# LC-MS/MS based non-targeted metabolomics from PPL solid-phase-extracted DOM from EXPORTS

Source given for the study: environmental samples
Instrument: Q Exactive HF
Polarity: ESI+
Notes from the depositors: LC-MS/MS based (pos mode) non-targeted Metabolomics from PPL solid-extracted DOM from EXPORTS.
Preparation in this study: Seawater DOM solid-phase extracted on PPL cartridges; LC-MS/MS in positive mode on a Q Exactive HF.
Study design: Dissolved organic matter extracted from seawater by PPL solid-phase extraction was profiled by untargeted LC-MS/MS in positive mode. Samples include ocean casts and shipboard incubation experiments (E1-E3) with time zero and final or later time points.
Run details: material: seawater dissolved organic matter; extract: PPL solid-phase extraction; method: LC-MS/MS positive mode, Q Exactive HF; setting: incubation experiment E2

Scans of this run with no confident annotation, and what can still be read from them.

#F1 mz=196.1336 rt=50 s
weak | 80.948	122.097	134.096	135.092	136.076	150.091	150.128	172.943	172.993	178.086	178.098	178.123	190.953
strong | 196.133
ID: Tentative composition C11H18NO2+.

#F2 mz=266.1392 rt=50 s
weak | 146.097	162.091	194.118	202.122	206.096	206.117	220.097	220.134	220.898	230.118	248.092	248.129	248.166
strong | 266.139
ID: Composition C14H20NO4+; not identified further. This scan alone may not settle the call.

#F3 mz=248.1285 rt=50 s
weak | 128.020	130.065 [C9H8N+]	159.068 [C10H9NO+•]	178.087 [C10H12NO2+ (C4H6O lost)]	184.112 [C13H14N+ (CH2O2 + H2O lost)]	201.923	202.087 [C12H12NO2+ (C2H6O lost)]	203.117	212.108 [C14H14NO+ (2 H2O lost)]	220.077	224.940	230.118 [C14H16NO2+ (H2O lost)]	242.950
strong | 248.129 [C14H18NO3+ (precursor)]
ID: Tentative composition C14H18NO3+. This scan alone may not settle the call.

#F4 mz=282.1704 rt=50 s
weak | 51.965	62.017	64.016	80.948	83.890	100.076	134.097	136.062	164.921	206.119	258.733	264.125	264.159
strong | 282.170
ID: Likely formula C15H23NO4 ([M+H]+, ion C15H24NO4+).

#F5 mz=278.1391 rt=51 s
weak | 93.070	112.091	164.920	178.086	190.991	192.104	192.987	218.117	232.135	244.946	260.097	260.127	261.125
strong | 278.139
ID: Tentative composition C15H20NO4+.

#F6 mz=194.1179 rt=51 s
weak | 58.066 [C3H8N+]	100.024	118.035	148.075	148.112 [C10H14N+ (CH2O2 lost)]	149.107	150.090	166.086 [C9H12NO2+ (C2H4 lost)]	176.069	176.084 [C11H12O2+•]	176.107 [C11H14NO+ (H2O lost)]	176.143
strong | 135.044 [C8H7O2+ (C3H9N lost)]	194.117 [C11H16NO2+ (precursor)]
ID: Tentative composition C11H16NO2+.

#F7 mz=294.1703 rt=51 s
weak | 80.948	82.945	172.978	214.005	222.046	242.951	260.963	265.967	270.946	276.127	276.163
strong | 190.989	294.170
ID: Tentative composition C16H24NO4+. The call may need more than this one scan.

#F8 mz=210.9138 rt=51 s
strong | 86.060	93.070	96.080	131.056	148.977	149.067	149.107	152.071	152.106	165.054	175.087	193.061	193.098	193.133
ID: No confident match or formula.

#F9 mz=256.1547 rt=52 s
weak | 58.066 [C3H8N+]	80.949	86.060 [C4H8NO+]	100.076 [C5H10NO+]	111.080 [C7H11O+]	128.071 [C6H10NO2+]	196.134 [C11H18NO2+ (C2H4O2 lost)]	209.956	220.995	238.143	238.180	250.910
strong | 112.112 [C7H14N+]	256.154 [C13H22NO4+ (precursor)]
ID: Tentative composition C13H22NO4+.

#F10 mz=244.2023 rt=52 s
weak | 83.086 [C6H11+]	117.139 [C6H17N2+]	128.071 [C6H10NO2+]	209.165 [C12H21N2O+ (H2O + NH3 lost)]	227.175 [C12H23N2O2+ (NH3 lost)]
strong | 100.112 [C6H14N+]	244.202 [C12H26N3O2+ (precursor)]
ID: [M+H]+ of C12H25N3O2; best candidate, uncertain: N'-(6-aminohexyl)hexanediamide, NCCCCCCNC(=O)CCCCC(N)=O.
Possible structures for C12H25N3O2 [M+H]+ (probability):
N'-(6-aminohexyl)hexanediamide, NCCCCCCNC(=O)CCCCC(N)=O 52%
something else 48%

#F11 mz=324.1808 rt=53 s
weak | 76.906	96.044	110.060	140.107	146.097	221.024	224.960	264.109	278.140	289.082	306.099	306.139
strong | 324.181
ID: Tentative composition C17H26NO5+.

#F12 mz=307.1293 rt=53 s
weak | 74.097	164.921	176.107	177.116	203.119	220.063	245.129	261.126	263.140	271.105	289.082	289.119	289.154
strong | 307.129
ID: Tentative composition C15H19N2O5+.

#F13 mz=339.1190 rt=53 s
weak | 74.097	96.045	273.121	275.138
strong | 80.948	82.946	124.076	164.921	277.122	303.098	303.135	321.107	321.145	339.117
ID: Tentative composition C15H19N2O7+. This scan alone may not settle the call.

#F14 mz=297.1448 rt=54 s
weak | 122.071	148.076 [C9H10NO+]	165.103 [C9H13N2O+]	193.134 [C11H17N2O+]	223.109 [C11H15N2O3+ (C3H6O2 lost)]	225.134	233.094 [C12H13N2O3+ (C2H8O2 lost)]	251.103 [C12H15N2O4+ (C2H6O lost)]	261.087	261.124 [C14H17N2O3+ (2 H2O lost)]	279.098	279.135 [C14H19N2O4+ (H2O lost)]	283.030
strong | 297.145 [C14H21N2O5+ (precursor)]
ID: Likely formula C14H20N2O5 ([M+H]+, ion C14H21N2O5+). This scan alone may not settle the call.

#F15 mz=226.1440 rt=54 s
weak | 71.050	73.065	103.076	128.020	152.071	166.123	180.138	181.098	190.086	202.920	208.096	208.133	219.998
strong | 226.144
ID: Likely formula C12H19NO3 ([M+H]+, ion C12H20NO3+).

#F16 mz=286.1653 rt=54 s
weak | 60.057	74.097 [C4H12N+]	96.081 [C6H10N+]	100.077 [C5H10NO+]	128.071 [C6H10NO2+]	171.076	183.233	222.004	226.107 [C11H16NO4+ (C3H8O lost)]	268.125	268.156	269.978
strong | 226.144 [C12H20NO3+ (C2H4O2 lost)]	286.166 [C14H24NO5+ (precursor)]
ID: Tentative composition C14H24NO5+.

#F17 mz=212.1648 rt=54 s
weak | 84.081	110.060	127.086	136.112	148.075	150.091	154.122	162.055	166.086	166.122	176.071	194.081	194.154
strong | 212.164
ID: Composition C12H22NO2+; not identified further. Possibly formed in the source.

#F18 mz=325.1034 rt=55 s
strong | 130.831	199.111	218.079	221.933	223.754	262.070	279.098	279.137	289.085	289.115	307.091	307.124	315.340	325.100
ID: Composition C14H17N2O7+; not identified further. This scan alone may not settle the call.

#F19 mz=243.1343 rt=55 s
weak | 96.081 [C6H10N+]	109.065 [C7H9O+]	114.055 [C5H8NO2+]	116.071 [C5H10NO2+]	140.070 [C7H10NO2+]	142.087 [C7H12NO2+]	158.051	169.098 [C8H13N2O2+ (C3H6O2 lost)]	183.114 [C9H15N2O2+ (C2H4O2 lost)]	197.091	197.130 [C10H17N2O2+ (CH2O2 lost)]	201.126	225.125 [C11H17N2O3+ (H2O lost)]
strong | 243.134 [C11H19N2O4+ (precursor)]
ID: Tentative composition C11H19N2O4+.

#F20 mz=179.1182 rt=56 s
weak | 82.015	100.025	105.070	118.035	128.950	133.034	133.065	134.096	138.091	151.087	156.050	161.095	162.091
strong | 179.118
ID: Tentative composition C10H15N2O+. This ion alone may not settle the call.

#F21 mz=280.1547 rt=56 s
weak | 70.037	86.061 [C4H8NO+]	164.921	192.102 [C11H14NO2+ (C4H8O2 lost)]	194.118 [C11H16NO2+ (C4H6O2 lost)]	202.123 [C13H16NO+ (C2H6O3 lost)]	216.102	220.133 [C13H18NO2+ (C2H4O2 lost)]	234.150 [C14H20NO2+ (CH2O2 lost)]	262.075	262.109	262.146	263.104
strong | 280.155 [C15H22NO4+ (precursor)]
ID: Composition C15H22NO4+; not identified further. This scan alone may not settle the call.

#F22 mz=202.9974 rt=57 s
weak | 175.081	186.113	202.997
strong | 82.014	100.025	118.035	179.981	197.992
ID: Probably not a sample metabolite as such: magnesium adduct ion, MgC4H7N2O4S+.

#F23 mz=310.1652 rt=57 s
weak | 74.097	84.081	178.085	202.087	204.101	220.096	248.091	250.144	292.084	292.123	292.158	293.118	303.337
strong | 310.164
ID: Tentative composition C16H24NO5+. This scan alone may not settle the call.

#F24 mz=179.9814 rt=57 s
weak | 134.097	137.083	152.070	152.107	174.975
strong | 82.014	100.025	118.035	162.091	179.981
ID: Losses from the precursor: SO3 to 100.025.

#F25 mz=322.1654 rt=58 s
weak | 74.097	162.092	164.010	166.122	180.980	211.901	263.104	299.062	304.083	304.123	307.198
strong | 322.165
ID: Tentative composition C17H24NO5+. This scan alone may not settle the call.

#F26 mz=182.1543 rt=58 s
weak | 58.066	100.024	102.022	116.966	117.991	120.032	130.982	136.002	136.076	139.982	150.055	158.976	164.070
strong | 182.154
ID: By mass alone: 58.066 C3H8N+.

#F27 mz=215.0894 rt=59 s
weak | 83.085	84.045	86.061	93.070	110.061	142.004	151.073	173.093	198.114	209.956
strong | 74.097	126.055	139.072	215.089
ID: Losses from the precursor: CH2O2 + H2O to 151.073. By mass alone: 110.061 C6H8NO+, 86.061 C4H8NO+, 84.045 C4H6NO+. Possible markers: 84.045 (glutamate or glutamine fragment).

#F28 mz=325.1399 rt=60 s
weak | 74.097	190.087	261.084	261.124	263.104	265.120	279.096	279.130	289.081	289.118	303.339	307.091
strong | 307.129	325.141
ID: Composition C15H21N2O6+; not identified further. This scan alone may not settle the call.

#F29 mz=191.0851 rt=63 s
weak | 88.022 [C3H6NS+]	105.004	116.966	117.070	139.982	145.064	145.101	163.074	167.978	173.062
strong | 71.061 [C3H7N2+]	87.044 [C4H7O2+]	105.048 [C3H9N2S+ (C4H6O2 lost)]	191.085 [C7H15N2O2S+ (precursor)]
ID: Likely formula C7H14N2O2S ([M+H]+, ion C7H15N2O2S+).
